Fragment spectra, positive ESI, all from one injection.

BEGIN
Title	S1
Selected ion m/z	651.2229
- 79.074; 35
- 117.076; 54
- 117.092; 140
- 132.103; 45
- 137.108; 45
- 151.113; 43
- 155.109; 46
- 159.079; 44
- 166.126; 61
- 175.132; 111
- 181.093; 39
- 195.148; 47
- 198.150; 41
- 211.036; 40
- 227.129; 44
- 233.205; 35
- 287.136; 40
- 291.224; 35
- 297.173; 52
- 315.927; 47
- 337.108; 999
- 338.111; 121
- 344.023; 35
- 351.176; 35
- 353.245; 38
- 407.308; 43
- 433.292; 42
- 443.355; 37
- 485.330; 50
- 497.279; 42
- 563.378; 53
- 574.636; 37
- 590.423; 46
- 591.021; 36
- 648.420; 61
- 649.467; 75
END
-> Fragments: 337.108 C20H17O5+, 227.129 C12H19O4+, 159.079 C9H12NaO+. Ion formula probably C36H36NaO10+. Estimated probability 0.59. It comes off at 448 s.

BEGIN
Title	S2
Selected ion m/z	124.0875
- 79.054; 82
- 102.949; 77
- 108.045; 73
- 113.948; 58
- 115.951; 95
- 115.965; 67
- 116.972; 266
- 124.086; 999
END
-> Ion formula probably C6H10N3+. It comes off at 450 s.

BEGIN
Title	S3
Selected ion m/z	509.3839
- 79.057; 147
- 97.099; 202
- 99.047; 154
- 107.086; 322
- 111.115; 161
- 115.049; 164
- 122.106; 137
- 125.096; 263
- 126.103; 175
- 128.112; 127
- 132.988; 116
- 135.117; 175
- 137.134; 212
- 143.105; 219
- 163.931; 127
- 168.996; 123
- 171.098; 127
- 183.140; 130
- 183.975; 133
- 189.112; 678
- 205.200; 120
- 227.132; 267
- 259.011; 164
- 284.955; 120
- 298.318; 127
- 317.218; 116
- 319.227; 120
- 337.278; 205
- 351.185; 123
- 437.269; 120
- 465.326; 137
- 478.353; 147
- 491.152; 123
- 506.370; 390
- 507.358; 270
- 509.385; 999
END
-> Fragments with one fitting formula: 135.117 C10H15+, 126.103 C6H12N3+, 107.086 C8H11+. It comes off at 451 s.

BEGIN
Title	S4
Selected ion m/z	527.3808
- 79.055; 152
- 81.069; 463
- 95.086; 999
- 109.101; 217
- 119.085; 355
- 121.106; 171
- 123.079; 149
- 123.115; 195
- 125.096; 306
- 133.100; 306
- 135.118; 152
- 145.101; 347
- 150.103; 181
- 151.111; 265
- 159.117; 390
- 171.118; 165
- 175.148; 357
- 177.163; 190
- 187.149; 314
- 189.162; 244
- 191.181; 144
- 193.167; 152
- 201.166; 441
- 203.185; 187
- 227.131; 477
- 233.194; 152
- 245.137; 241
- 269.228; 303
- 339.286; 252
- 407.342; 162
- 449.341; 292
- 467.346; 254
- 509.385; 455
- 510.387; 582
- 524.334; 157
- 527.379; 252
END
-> Fragments with one fitting formula: 159.117 C12H15+, 119.085 C9H11+, 109.101 C8H13+, 95.086 C7H11+, 79.055 C6H7+. It comes off at 452 s.

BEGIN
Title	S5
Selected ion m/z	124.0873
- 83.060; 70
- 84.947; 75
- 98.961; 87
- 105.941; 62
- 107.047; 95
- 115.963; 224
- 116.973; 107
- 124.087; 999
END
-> Reads as inorganic or metal-containing ion. Estimated probability 0.80. It comes off at 454 s.

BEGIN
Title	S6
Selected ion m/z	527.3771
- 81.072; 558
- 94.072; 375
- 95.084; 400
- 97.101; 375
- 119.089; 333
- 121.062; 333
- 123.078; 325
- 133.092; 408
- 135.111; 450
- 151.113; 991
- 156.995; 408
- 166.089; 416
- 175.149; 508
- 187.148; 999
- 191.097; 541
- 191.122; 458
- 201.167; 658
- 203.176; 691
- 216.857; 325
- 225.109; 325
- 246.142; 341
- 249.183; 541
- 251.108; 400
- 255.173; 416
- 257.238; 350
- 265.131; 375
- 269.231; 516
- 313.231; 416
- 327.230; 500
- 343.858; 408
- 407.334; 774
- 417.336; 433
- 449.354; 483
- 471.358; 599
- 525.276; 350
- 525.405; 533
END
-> Ion formula probably C33H51O5+. This scan alone may not settle the call. Some main peaks are unassigned, so the spectrum may be mixed. It comes off at 454 s.

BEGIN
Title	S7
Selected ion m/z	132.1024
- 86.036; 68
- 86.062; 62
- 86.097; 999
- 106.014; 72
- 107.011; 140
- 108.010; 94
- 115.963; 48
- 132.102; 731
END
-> Precursor loses CH2O2 to 86.097. Tentatively Leucine, CC(C)CC(N)C(=O)O or a related isomer (C6H13NO2, [M+H]+). Likely class: Carboxylic acids and derivatives. Estimated probability 0.50. It comes off at 455 s.
Ranked candidates for C6H13NO2 [M+H]+: 50% Leucine, CC(C)CC(N)C(=O)O | 7% Isoleucine, CCC(C)C(N)C(=O)O | 43% something else

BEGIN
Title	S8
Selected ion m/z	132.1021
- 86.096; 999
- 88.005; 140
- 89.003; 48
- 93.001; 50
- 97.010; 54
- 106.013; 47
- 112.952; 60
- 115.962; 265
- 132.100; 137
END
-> Precursor loses CH2O2 to 86.096. Ion C6H14NO2+, likely [M+H]+ of C6H13NO2; structure open. Likely class: Carboxylic acids and derivatives. This scan alone may not settle the call. Estimated probability 0.93. It comes off at 456 s.
Ranked candidates for C6H13NO2 [M+H]+: 47% Leucine, CC(C)CC(N)C(=O)O | 6% Isoleucine, CCC(C)C(N)C(=O)O | 47% something else

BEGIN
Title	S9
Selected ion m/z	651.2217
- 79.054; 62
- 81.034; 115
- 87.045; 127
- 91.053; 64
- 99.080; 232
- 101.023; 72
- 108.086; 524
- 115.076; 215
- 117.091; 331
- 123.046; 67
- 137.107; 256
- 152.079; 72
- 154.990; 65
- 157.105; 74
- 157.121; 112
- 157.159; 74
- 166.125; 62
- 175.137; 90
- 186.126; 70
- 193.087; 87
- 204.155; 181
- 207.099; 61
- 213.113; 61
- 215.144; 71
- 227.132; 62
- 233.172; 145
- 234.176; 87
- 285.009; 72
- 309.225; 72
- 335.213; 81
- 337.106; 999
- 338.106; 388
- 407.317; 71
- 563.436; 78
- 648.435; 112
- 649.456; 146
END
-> Ion formula probably C36H36NaO10+. This scan alone may not settle the call. Estimated probability 0.73. It comes off at 457 s.

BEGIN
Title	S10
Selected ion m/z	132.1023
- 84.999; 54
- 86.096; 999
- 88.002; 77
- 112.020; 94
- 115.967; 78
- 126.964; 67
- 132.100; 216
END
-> Precursor loses CH2O2 to 86.096. Tentatively Leucine, CC(C)CC(N)C(=O)O or a related isomer (C6H13NO2, [M+H]+). Likely class: Carboxylic acids and derivatives. Estimated probability 0.51. It comes off at 457 s.
Ranked candidates for C6H13NO2 [M+H]+: 51% Leucine, CC(C)CC(N)C(=O)O | 7% Isoleucine, CCC(C)C(N)C(=O)O | 42% something else

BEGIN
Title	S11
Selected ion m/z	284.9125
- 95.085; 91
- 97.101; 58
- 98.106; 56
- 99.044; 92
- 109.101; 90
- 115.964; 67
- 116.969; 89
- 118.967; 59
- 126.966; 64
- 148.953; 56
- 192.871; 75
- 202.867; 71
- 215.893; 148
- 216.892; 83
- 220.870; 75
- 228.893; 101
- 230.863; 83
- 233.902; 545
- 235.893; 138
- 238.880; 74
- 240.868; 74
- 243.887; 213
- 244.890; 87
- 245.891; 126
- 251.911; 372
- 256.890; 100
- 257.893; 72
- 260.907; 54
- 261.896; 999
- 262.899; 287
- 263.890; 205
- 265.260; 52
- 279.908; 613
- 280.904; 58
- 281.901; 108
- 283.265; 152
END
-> Reads as inorganic or metal-containing ion. Estimated probability 0.80. It comes off at 462 s.

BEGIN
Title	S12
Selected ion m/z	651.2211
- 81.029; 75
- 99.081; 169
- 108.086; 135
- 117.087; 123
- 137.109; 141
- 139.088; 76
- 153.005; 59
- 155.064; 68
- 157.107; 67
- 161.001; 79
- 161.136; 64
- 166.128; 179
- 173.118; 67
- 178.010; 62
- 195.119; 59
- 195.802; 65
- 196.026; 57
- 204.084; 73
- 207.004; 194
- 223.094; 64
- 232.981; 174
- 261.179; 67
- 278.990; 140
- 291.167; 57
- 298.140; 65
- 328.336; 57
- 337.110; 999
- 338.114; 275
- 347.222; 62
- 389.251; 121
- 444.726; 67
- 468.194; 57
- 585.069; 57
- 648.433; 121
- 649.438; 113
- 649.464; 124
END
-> Ion formula probably C36H36NaO10+. This scan alone may not settle the call. It comes off at 462 s.

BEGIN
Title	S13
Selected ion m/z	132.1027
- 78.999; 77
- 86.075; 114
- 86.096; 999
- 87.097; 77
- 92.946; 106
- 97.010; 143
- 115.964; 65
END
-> Ion C6H14NO2+, likely [M+H]+ of C6H13NO2; structure open. Likely class: Carboxylic acids and derivatives. This scan alone may not settle the call. Estimated probability 0.90. It comes off at 463 s.
Ranked candidates for C6H13NO2 [M+H]+: 34% Leucine, CC(C)CC(N)C(=O)O | 3% Isoleucine, CCC(C)C(N)C(=O)O | 63% something else

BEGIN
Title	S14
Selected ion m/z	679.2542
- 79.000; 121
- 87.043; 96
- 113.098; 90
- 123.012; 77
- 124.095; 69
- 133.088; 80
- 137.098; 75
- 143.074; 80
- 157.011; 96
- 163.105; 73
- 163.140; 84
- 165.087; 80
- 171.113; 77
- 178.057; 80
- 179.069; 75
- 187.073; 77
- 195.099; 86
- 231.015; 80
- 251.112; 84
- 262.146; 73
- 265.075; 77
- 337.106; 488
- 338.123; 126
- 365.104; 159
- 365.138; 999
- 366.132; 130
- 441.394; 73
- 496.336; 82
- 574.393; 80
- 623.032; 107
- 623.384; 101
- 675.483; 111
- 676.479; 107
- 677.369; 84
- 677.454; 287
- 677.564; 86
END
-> Ion formula probably C36H35N6O8+. This scan alone may not settle the call. Estimated probability 0.81. It comes off at 464 s.

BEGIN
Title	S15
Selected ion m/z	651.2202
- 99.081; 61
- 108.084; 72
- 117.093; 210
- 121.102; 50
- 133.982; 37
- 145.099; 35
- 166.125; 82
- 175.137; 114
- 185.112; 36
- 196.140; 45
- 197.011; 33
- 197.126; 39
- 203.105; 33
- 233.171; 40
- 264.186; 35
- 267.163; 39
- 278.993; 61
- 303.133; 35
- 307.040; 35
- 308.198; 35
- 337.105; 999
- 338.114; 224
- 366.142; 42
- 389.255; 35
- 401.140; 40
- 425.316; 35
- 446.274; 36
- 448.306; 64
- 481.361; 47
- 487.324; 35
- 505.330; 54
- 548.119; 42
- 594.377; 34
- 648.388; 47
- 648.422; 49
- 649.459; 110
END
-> Ion formula probably C36H36NaO10+. This scan alone may not settle the call. Estimated probability 0.79. It comes off at 465 s.

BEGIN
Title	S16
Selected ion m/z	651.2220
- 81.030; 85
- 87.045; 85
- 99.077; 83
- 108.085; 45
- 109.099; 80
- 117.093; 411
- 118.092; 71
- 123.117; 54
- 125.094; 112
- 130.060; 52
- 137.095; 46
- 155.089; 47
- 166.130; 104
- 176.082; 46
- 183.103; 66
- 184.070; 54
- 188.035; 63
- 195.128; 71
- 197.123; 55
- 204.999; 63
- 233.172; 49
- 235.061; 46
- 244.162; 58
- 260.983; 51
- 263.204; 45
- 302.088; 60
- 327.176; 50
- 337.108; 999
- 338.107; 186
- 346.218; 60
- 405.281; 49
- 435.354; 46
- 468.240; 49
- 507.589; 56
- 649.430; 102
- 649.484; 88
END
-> Main product ions: 337.108 C20H17O5+, 327.176 C24H23O+, 204.999 C6H5O8+, 183.103 C10H15O3+, 125.094 C6H14NaO+, 123.117 C9H15+. Ion formula probably C36H36NaO10+. Estimated probability 0.74. It comes off at 466 s.

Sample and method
Sample origin: Homo sapiens
Instrument: maXis
Extract: ethanol extraction
Recent antibiotic use: <1 month
Material: stool
Dataset: CMI - UVA Fecal Metabolomics 10.11.2018
